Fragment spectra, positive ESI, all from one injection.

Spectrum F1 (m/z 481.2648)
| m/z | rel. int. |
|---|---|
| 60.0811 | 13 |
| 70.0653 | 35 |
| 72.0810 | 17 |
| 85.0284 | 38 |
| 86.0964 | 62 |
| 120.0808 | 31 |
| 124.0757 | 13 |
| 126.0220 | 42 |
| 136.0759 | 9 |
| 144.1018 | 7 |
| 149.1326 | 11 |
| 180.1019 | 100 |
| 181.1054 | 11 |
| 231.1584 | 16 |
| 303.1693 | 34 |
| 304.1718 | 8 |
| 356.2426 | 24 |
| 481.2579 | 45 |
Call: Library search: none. No confident formula. Small ions: 149.1326 C11H17+, 120.0808 C8H10N+, 86.0964 C5H12N+, 85.0284 C4H5O2+, 72.0810 C4H10N+, 70.0653 C4H8N+, 60.0811 C3H10N+. Eluted at 2.8 min.

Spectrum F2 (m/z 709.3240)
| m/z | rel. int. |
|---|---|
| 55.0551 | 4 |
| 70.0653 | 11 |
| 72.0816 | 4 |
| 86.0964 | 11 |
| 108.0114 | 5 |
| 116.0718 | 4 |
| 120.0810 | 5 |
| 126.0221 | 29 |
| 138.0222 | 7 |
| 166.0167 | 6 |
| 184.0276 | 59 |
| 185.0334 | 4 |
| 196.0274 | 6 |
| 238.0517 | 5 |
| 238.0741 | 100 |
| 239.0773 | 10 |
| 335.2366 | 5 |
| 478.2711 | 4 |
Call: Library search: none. No confident formula. Small ions: 86.0964 C5H12N+, 70.0653 C4H8N+. Eluted at 3.0 min.

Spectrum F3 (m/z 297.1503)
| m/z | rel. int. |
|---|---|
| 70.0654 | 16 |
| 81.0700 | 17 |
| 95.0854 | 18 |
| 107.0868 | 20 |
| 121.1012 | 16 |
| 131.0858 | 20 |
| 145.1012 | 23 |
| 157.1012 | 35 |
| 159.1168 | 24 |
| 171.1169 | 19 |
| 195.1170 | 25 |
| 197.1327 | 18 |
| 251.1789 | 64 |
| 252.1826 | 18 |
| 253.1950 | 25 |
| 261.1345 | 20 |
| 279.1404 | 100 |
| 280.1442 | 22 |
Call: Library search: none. No confident formula. Mass differences fit H2O to 279.1404. Small ions: 171.1169 C13H15+, 159.1168 C12H15+, 157.1012 C12H13+, 145.1012 C11H13+, 131.0858 C10H11+, 121.1012 C9H13+, 107.0868 C8H11+, 95.0854 C7H11+, 81.0700 C6H9+, 70.0654 C4H8N+. Eluted at 3.0 min.

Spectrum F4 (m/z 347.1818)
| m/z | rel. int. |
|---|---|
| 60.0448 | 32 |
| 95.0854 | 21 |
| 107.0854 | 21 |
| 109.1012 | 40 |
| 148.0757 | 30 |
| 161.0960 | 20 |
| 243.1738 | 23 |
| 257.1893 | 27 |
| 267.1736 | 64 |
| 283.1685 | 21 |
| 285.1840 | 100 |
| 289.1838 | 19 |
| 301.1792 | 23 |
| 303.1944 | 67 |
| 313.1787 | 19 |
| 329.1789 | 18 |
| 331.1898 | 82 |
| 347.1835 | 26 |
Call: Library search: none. No confident formula. Small ions: 109.1012 C8H13+, 107.0854 C8H11+, 95.0854 C7H11+, 60.0448 C2H6NO+. Eluted at 3.4 min.

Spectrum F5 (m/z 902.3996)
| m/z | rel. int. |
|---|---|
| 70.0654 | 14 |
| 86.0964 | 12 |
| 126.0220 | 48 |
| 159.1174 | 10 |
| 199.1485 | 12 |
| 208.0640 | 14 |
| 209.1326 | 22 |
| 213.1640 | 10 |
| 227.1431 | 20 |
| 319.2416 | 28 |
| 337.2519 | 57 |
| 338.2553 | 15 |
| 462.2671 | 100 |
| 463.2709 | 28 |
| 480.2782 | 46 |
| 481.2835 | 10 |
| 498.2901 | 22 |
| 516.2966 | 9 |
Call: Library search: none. No confident formula. Small ions: 159.1174 C12H15+, 86.0964 C5H12N+, 70.0654 C4H8N+. Eluted at 3.4 min.

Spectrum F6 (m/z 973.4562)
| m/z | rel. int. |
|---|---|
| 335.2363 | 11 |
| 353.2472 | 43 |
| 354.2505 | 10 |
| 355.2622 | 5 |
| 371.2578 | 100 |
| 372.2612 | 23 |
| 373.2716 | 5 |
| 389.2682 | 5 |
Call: Best ion formula, uncertain: C48H77O16S2+. Likely class: Steroids and steroid derivatives. This ion alone may not settle the call. Confidence 0.88. Eluted at 3.7 min.
Peak assignments: 335.2363: C24H31O+; 353.2472: C24H33O2+; 355.2622: C24H35O2+; 371.2578: C24H35O3+; 373.2716: C24H37O3+; 389.2682: C24H37O4+

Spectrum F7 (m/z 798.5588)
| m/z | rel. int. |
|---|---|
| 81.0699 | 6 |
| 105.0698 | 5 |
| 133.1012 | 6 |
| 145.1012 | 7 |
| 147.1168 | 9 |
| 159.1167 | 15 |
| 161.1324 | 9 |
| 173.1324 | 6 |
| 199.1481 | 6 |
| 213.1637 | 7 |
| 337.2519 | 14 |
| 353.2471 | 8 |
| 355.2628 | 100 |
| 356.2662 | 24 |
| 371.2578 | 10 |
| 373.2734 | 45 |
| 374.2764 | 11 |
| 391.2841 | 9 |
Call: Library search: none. No confident formula. Small ions: 173.1324 C13H17+, 161.1324 C12H17+, 159.1167 C12H15+, 147.1168 C11H15+, 145.1012 C11H13+, 133.1012 C10H13+, 105.0698 C8H9+, 81.0699 C6H9+. Eluted at 4.1 min.

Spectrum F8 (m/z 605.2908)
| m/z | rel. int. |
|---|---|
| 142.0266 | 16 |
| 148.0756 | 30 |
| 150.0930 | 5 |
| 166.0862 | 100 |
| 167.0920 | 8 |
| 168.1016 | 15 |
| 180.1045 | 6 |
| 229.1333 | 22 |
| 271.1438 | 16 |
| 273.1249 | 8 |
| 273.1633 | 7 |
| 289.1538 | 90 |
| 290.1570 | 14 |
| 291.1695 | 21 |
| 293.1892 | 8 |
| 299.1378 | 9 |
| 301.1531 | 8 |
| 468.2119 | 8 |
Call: Likely formula C33H40N4O7 ([M+H]+, ion C33H41N4O7+). Likely class: Tetrapyrroles and derivatives. Confidence 0.72. Eluted at 4.2 min.
Peak assignments: 148.0756: C9H10NO+; 166.0862: C9H12NO2+; 168.1016: C9H14NO2+; 229.1333: C14H17N2O+; 271.1438: C16H19N2O2+; 273.1249: C15H17N2O3+; 273.1633: C21H21+; 289.1538: C16H21N2O3+; 291.1695: C16H23N2O3+; 293.1892: C21H25O+; 299.1378: C17H19N2O3+; 468.2119: C25H30N3O6+

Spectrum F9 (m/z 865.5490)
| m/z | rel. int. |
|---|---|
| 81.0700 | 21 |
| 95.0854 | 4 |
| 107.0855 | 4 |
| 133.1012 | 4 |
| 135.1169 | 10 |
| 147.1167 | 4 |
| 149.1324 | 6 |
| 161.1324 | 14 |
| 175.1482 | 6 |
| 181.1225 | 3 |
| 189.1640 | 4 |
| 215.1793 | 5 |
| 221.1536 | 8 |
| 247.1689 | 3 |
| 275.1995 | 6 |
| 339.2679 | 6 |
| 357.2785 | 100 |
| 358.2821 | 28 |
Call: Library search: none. No confident formula. Small ions: 161.1324 C12H17+, 149.1324 C11H17+, 135.1169 C10H15+, 81.0700 C6H9+. Eluted at 4.6 min.

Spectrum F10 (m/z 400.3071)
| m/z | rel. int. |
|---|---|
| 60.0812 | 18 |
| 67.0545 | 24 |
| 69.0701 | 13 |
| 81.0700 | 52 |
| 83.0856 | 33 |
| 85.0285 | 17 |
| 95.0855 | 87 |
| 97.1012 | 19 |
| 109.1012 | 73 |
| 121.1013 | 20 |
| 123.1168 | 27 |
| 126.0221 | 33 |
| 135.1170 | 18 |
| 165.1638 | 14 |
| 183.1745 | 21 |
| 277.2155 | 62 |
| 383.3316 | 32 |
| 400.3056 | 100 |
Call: Best ion formula, uncertain: C22H42NO5+. Confidence 0.78. Eluted at 4.7 min.
Peak assignments: 60.0812: C3H10N+; 67.0545: C5H7+; 69.0701: C5H9+; 81.0700: C6H9+; 83.0856: C6H11+; 85.0285: C4H5O2+; 95.0855: C7H11+; 97.1012: C7H13+; 109.1012: C8H13+; 121.1013: C9H13+; 123.1168: C9H15+; 135.1170: C10H15+; 165.1638: C12H21+; 183.1745: C12H23O+; 400.3056: C22H42NO5+ precursor

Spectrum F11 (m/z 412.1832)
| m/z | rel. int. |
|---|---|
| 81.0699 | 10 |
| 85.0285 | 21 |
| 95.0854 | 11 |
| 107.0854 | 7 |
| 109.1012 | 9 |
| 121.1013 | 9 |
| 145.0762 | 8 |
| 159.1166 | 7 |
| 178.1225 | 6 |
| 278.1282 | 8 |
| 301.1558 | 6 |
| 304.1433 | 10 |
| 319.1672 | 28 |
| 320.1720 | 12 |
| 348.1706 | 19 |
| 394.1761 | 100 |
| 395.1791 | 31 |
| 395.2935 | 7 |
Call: Likely formula C22H25N3O5 ([M+H]+, ion C22H26N3O5+). Confidence 0.72. Eluted at 4.7 min.
Peak assignments: 81.0699: C6H9+; 85.0285: C4H5O2+; 95.0854: C7H11+; 107.0854: C8H11+; 109.1012: C8H13+; 121.1013: C9H13+; 145.0762: C9H9N2+; 159.1166: C12H15+; 178.1225: C11H16NO+; 278.1282: C17H16N3O+; 301.1558: C17H21N2O3+; 304.1433: C19H18N3O+; 319.1672: C17H23N2O4+ (C5H3NO lost); 348.1706: C21H22N3O2+ (CH2O2 + H2O lost); 394.1761: C22H24N3O4+ (H2O lost)

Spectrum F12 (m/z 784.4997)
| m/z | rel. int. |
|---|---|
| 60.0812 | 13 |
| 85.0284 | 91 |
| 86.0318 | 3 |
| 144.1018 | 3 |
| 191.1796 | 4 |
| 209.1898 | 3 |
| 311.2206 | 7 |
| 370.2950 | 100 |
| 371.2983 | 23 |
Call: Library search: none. No confident formula. Small ions: 85.0284 C4H5O2+, 60.0812 C3H10N+. Eluted at 4.9 min.

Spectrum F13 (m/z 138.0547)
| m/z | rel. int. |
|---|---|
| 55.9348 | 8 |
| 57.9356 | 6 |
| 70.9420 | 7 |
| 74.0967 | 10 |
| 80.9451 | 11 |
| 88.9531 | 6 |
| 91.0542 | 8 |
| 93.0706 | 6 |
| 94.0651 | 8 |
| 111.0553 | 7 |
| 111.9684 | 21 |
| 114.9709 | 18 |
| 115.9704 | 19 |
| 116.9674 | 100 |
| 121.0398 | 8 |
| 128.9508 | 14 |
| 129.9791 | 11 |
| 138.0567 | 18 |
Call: Best ion formula, uncertain: C7H8NO2+. The call may need more than this one scan. Some main peaks are unassigned, so the spectrum may be mixed. Eluted at 9.0 min.

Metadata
Species: Mus musculus
Acquired on: Q-Exactive
Preparation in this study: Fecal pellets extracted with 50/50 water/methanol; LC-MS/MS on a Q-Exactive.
Sample metadata: time: collection 13; medium: high-fat diet; setting: On counter; latitude and longitude as deposited: 32.84 N, 117.26 W; genotype: LDLR knockout; cage: 4; extract: 50/50 water/methanol; dose: 8 weeks; material: feces; treatment: room air control
Title: Mouse Fecal Metabolites
MassIVE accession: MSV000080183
